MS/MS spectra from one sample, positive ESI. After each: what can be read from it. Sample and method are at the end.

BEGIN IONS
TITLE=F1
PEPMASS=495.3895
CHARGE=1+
57.070 8 C4H9+
71.086 5 C5H11+
80.954 4
82.869 6
85.101 4 C6H13+
89.060 30 C4H9O2+
133.086 15 C6H13O3+
210.203 5
227.201 100 C14H27O2+
320.783 5
449.669 5
END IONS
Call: C26H55O8+; most likely C26H54O8 as [M+H]+. No structure assigned. Likely class: Organooxygen compounds. (p = 0.88). It comes off at 5.3 min.
Possible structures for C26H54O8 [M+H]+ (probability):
- Dodecylheptaglycol, CCCCCCCCCCCCOCCOCCOCCOCCOCCOCCOCCO, p=30%
- CCCCCCCCCCOCCOCCOCCOCCOCCOCCOCCOCC, p=17%
- other, p=53%

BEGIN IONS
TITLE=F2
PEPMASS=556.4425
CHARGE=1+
57.070 28 C4H9+
59.050 2
71.086 23 C5H11+
73.065 8 C4H9O+
83.086 2
83.936 2
85.101 16 C6H13+
87.045 4
89.060 100 C4H9O2+
91.889 2
93.070 2
97.102 4 C7H13+
99.116 2
101.060 2
111.117 3
117.091 3
133.086 58 C6H13O3+
145.086 2
177.112 8 C8H17O4+
227.201 79 C14H27O2+
257.247 2
301.273 3
END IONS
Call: Likely Octaethylene glycol monododecyl ether, CCCCCCCCCCCCOCCOCCOCCOCCOCCOCCOCCOCCO or a close isomer (C28H58O9, [M+NH4]+). (p = 0.72). It comes off at 5.4 min.
Possible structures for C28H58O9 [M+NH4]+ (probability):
- Octaethylene glycol monododecyl ether, CCCCCCCCCCCCOCCOCCOCCOCCOCCOCCOCCOCCO, p=72%
- other, p=28%

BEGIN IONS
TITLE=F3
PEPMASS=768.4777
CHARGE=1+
57.070 27 C4H9+
71.086 23 C5H11+
73.065 11 C4H9O+
85.101 20 C6H13+
87.044 11 C4H7O2+
89.060 100 C4H9O2+
99.117 5 C7H15+
117.091 8 C6H13O2+
131.071 3
133.086 47 C6H13O3+
143.990 3
155.819 3
177.112 12 C8H17O4+
301.179 3
385.237 3
END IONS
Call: Ion formula probably C34H74NO15S+. (p = 0.58). It comes off at 5.4 min.
Possible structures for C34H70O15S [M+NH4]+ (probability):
- CCCCCCCCCCCCOCCOCCOCCOCCOCCOCCOCCOCCOCCOCCOCCOS(=O)(=O)O, p=49%
- other, p=51%

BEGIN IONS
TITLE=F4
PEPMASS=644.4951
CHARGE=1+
57.070 20 C4H9+
69.070 2
71.086 20 C5H11+
73.065 7 C4H9O+
85.101 15 C6H13+
87.044 5 C4H7O2+
89.060 100 C4H9O2+
97.102 3
109.102 2
111.117 2
117.091 5 C6H13O2+
127.849 2
131.070 3
133.086 43 C6H13O3+
155.203 2
177.113 10 C8H17O4+
221.138 2
227.201 4
257.248 4
548.226 2
632.001 2
END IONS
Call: Tentatively CCCCCCCCCCCCOCCOCCOCCOCCOCCOCCOCCOCCOCCOCCO or a related isomer (C32H66O11, [M+NH4]+). (p = 0.53). It comes off at 5.4 min.
Possible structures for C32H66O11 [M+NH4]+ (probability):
- CCCCCCCCCCCCOCCOCCOCCOCCOCCOCCOCCOCCOCCOCCO, p=53%
- other, p=47%

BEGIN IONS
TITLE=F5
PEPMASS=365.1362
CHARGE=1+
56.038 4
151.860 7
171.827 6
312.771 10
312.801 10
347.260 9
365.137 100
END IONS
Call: Ion formula probably C20H22NaO5+. Another ion of the same compound would help confirm this. It comes off at 5.4 min.

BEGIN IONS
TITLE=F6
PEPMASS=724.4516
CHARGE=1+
57.070 23 C4H9+
71.086 24 C5H11+
73.065 9 C4H9O+
85.101 11 C6H13+
89.060 100 C4H9O2+
133.086 45 C6H13O3+
173.970 7 CH4NO7S+
177.112 12 C8H17O4+
350.394 9
408.493 9
END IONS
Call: Tentatively CCCCCCCCCCCCOCCOCCOCCOCCOCCOCCOCCOCCOCCOCCOS(=O)(=O)O or a related isomer (C32H66O14S, [M+NH4]+). (p = 0.60). It comes off at 5.4 min.
Possible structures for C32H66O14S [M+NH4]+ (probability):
- CCCCCCCCCCCCOCCOCCOCCOCCOCCOCCOCCOCCOCCOCCOS(=O)(=O)O, p=60%
- other, p=40%

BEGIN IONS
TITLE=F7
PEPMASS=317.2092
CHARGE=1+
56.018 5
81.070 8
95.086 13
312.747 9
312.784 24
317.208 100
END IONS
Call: Composition C18H30NaO3+; not identified further. Another ion of the same compound would help confirm this. It comes off at 5.5 min.

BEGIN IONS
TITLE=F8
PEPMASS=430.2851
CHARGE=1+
57.070 20 C4H9+
69.070 2
71.086 23 C5H11+
73.066 1
80.973 1
83.086 2
85.101 12 C6H13+
85.950 1
89.060 100 C4H9O2+
97.101 2
99.117 2
103.890 1
107.070 4 C4H11O3+
111.117 1
115.880 1
133.086 26 C6H13O3+
151.097 86 C6H15O4+
271.264 3
333.301 55 C19H41O4+
387.948 1
END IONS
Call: Likely 2-[2-(2-tridecoxyethoxy)ethoxy]ethyl hydrogen sulfate, CCCCCCCCCCCCCOCCOCCOCCOS(=O)(=O)O or a close isomer (C19H40O7S, [M+NH4]+). (p = 0.71). It comes off at 5.5 min.
Possible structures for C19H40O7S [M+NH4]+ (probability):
- 2-[2-(2-tridecoxyethoxy)ethoxy]ethyl hydrogen sulfate, CCCCCCCCCCCCCOCCOCCOCCOS(=O)(=O)O, p=71%
- other, p=29%

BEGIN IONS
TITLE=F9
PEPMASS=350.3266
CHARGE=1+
57.070 26 C4H9+
69.070 2
71.086 28 C5H11+
73.065 2
83.086 1
85.101 19 C6H13+
89.060 100
97.101 2
107.070 5 C4H11O3+
111.117 2
113.134 2
133.086 27
151.097 63 C6H15O4+
271.264 1
333.300 17 C19H41O4+
END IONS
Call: Tentatively 2-[2-(2-tridecoxyethoxy)ethoxy]ethanol, CCCCCCCCCCCCCOCCOCCOCCO or a related isomer (C19H40O4, [M+NH4]+). Likely class: Organooxygen compounds. (p = 0.58). It comes off at 5.5 min.
Possible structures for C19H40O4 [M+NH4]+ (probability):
- 2-[2-(2-tridecoxyethoxy)ethoxy]ethanol, CCCCCCCCCCCCCOCCOCCOCCO, p=58%
- 2-[2-[2-(11-methyldodecoxy)ethoxy]ethoxy]ethanol, CC(C)CCCCCCCCCCOCCOCCOCCO, p=7%
- other, p=35%

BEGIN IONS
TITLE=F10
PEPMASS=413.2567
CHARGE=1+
57.071 30 C4H9+
69.070 9 C5H9+
71.086 28 C5H11+
81.070 10 C6H9+
81.983 6
85.102 18 C6H13+
89.060 100 C4H9O2+
131.826 7
133.086 25 C6H13O3+
151.097 58 C6H15O4+
167.109 7
271.227 16 C16H31O3+
312.802 11
333.300 11 C19H41O4+
401.738 7
END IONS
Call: Tentatively 2-[2-(2-tridecoxyethoxy)ethoxy]ethyl hydrogen sulfate, CCCCCCCCCCCCCOCCOCCOCCOS(=O)(=O)O or a related isomer (C19H40O7S, [M+H]+). Likely class: Organic sulfuric acids and derivatives. (p = 0.66). It comes off at 5.5 min.
Possible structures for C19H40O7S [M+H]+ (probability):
- 2-[2-(2-tridecoxyethoxy)ethoxy]ethyl hydrogen sulfate, CCCCCCCCCCCCCOCCOCCOCCOS(=O)(=O)O, p=66%
- other, p=34%

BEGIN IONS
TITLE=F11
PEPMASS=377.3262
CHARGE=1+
57.070 29 C4H9+
69.070 3
71.086 27 C5H11+
73.065 3
83.086 2
85.101 15 C6H13+
87.044 2
89.060 100
97.102 2
99.117 1
107.070 5 C4H11O3+
111.117 2
124.011 1
133.086 34
151.096 4 C6H15O4+
177.112 6
195.123 16 C8H19O5+
197.826 1
269.139 1
271.264 1
359.956 1
377.326 3 C21H45O5+ (precursor)
END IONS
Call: Tentatively 2-[2-[2-(2-tridecoxyethoxy)ethoxy]ethoxy]ethanol, CCCCCCCCCCCCCOCCOCCOCCOCCO or a related isomer (C21H44O5, [M+H]+). (p = 0.58). It comes off at 5.5 min.
Possible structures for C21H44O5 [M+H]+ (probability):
- 2-[2-[2-(2-tridecoxyethoxy)ethoxy]ethoxy]ethanol, CCCCCCCCCCCCCOCCOCCOCCOCCO, p=58%
- other, p=42%

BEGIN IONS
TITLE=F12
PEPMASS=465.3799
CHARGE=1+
57.071 13 C4H9+
71.086 17 C5H11+
85.102 10 C6H13+
89.060 40
95.086 4 C7H11+
133.087 14
177.113 5
227.201 100 C14H27O2+
231.096 4
256.228 4
285.954 5
413.482 4
END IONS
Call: Ion formula probably C25H53O7+. This scan alone may not settle the call. (p = 0.68). It comes off at 5.6 min.
Possible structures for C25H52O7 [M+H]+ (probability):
- CCCCCCCCCCCCCOCCOCCOCCOCCOCCOCCO, p=25%
- CC(C)CCCCCCCCCCOCCOCCOCCOCCOCCOCCO, p=8%
- other, p=67%

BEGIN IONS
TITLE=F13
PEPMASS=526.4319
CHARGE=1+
57.070 26 C4H9+
69.070 4
71.086 26 C5H11+
73.065 5 C4H9O+
83.086 3
85.101 14 C6H13+
87.044 4 C4H7O2+
89.060 100
97.101 5 C7H13+
99.117 2
107.071 3
111.081 2
111.117 4
117.091 2
133.086 49
141.164 2
177.112 12
227.237 2
239.151 2
271.263 5 C17H35O2+
281.212 2
315.291 3
327.202 4 C14H31O8+
393.000 2
509.408 3
END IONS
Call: Tentatively CCCCCCCCCCCCCOCCOCCOCCOCCOCCOCCOCCO or a related isomer (C27H56O8, [M+NH4]+). (p = 0.69). It comes off at 5.6 min.
Possible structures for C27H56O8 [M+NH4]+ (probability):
- CCCCCCCCCCCCCOCCOCCOCCOCCOCCOCCOCCO, p=69%
- CC(C)CCCCCCCCCCOCCOCCOCCOCCOCCOCCOCCO, p=4%
- other, p=27%

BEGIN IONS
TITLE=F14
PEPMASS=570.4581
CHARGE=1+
50.948 1
57.070 28 C4H9+
69.071 2
70.013 2
71.086 28 C5H11+
73.065 9 C4H9O+
81.071 2
83.086 3
85.101 18 C6H13+
87.045 6 C4H7O2+
89.060 100 C4H9O2+
97.101 4
107.071 3
113.132 2
117.091 6 C6H13O2+
133.086 48 C6H13O3+
134.048 2
155.021 2
177.112 12 C8H17O4+
271.263 5 C17H35O2+
312.754 7
315.291 2
371.231 4
445.938 2
END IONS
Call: Tentatively CCCCCCCCCCCCCOCCOCCOCCOCCOCCOCCOCCOCCO or a related isomer (C29H60O9, [M+NH4]+). (p = 0.52). It comes off at 5.7 min.
Possible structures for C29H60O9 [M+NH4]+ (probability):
- CCCCCCCCCCCCCOCCOCCOCCOCCOCCOCCOCCOCCO, p=41%
- CC(C)CCCCCCCCCCOCCOCCOCCOCCOCCOCCOCCOCCO, p=10%
- other, p=49%

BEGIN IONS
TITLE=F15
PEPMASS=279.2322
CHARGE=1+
55.018 6 C3H3O+
55.055 5 C4H7+
57.070 8 C4H9+
67.055 19 C5H7+
69.070 7 C5H9+
71.086 3
79.055 4
81.070 29 C6H9+
83.049 3
83.086 5 C6H11+
85.101 3
93.070 9 C7H9+
95.086 36 C7H11+
97.065 3
97.101 3
107.086 7 C8H11+
109.101 22 C8H13+
121.101 8 C9H13+
123.117 8 C9H15+
125.096 10 C8H13O+
133.101 3
135.117 5 C10H15+
137.132 4
149.024 100
149.132 4
151.112 4
155.106 3
279.232 10 C18H31O2+ (precursor)
END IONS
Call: Composition C18H31O2+; not identified further. (p = 1.00). It comes off at 5.7 min.

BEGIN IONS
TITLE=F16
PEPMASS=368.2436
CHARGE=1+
135.080 3
139.076 4 C8H11O2+
167.108 4
207.103 5
249.908 3
259.169 100 C17H23O2+
287.166 10
305.176 15 C18H25O4+
323.185 7 C18H27O5+
330.313 4
360.844 4
END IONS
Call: C20H34NO5+; most likely C20H30O5 as [M+NH4]+. No structure assigned. (p = 0.90). It comes off at 5.7 min.

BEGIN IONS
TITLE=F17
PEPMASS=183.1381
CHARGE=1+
55.055 11 C4H7+
57.071 14 C4H9+
67.055 15 C5H7+
68.998 10 C3HO2+
71.013 52 C3H3O2+
72.938 11
81.070 26 C6H9+
85.065 10 C5H9O+
93.070 15 C7H9+
95.049 40 C6H7O+
95.085 47 C7H11+
97.065 22 C6H9O+
99.044 23 C5H7O2+
109.102 17 C8H13+
113.060 27 C6H9O2+
113.964 80
119.086 12 C9H11+
123.044 31
123.080 74 C8H11O+
125.060 23 C7H9O2+
127.076 12 C7H11O2+
131.975 22
137.096 30 C9H13O+
141.959 18
155.070 11
159.969 11
165.091 28
183.138 100 C11H19O2+ (precursor)
END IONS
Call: C11H19O2+; most likely C11H18O2 as [M+H]+. No structure assigned. (p = 0.75). It comes off at 5.7 min.

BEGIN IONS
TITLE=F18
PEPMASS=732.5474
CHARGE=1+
57.070 27 C4H9+
63.915 3
68.031 3
71.086 21 C5H11+
73.065 10 C4H9O+
83.086 3
85.097 3
85.101 18 C6H13+
87.044 9 C4H7O2+
89.060 100 C4H9O2+
117.091 8 C6H13O2+
131.071 6 C6H11O3+
133.086 47 C6H13O3+
163.916 3
175.096 5 C8H15O4+
177.112 10 C8H17O4+
230.259 3
257.248 4 C16H33O2+
274.181 3
END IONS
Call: C36H78NO13+; most likely C36H74O13 as [M+NH4]+. No structure assigned. Likely class: Organooxygen compounds. (p = 0.90). It comes off at 5.8 min.
Possible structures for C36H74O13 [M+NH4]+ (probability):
- CCCCCCCCCCCCOCCOCCOCCOCCOCCOCCOCCOCCOCCOCCOCCOCCO, p=46%
- other, p=54%

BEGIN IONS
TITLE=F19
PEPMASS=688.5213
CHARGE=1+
57.070 29 C4H9+
71.086 24 C5H11+
73.065 10 C4H9O+
85.101 19 C6H13+
87.044 9 C4H7O2+
89.060 100 C4H9O2+
97.102 4
99.117 2
111.117 2
113.133 2
117.091 7 C6H13O2+
121.841 2
133.086 43 C6H13O3+
177.112 9 C8H17O4+
301.274 3
328.218 2
534.125 2
END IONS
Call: Tentatively CCCCCCCCCCCCOCCOCCOCCOCCOCCOCCOCCOCCOCCOCCOCCO or a related isomer (C34H70O12, [M+NH4]+). (p = 0.57). It comes off at 5.8 min.
Possible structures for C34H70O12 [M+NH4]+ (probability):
- CCCCCCCCCCCCOCCOCCOCCOCCOCCOCCOCCOCCOCCOCCOCCO, p=57%
- other, p=43%

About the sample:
Organism or sample type: Homo sapiens
Acquired on: Q Exactive
Run details: material: skin swab
Data set: Pharm vs Control Skin study
Keywords: Skin, Metabolomics, Drugs
Accession: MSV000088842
